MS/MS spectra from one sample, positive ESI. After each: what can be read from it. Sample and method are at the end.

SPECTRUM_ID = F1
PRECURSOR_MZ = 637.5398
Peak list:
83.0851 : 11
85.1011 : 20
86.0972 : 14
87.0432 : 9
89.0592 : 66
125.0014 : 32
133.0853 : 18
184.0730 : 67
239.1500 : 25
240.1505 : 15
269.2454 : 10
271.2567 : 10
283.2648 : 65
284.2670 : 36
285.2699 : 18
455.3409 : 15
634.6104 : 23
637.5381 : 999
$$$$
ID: Unknown. Elutes at 362 s.

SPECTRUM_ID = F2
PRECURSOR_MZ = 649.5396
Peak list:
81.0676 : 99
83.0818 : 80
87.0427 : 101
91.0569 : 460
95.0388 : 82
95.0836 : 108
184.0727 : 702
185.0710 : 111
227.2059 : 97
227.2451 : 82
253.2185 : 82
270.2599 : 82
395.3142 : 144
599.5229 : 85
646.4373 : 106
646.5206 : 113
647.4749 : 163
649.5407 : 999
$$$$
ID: Unassigned. Elutes at 360 s.

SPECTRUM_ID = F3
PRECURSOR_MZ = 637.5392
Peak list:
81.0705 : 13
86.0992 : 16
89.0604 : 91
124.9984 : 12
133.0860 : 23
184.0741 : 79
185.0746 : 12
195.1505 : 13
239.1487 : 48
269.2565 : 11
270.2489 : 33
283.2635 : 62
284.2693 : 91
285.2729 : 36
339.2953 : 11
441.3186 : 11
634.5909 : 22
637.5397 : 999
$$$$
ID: No confident match or formula. Elutes at 361 s.

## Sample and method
Mass spectrometer: maXis
Run type: pooled QC
Study: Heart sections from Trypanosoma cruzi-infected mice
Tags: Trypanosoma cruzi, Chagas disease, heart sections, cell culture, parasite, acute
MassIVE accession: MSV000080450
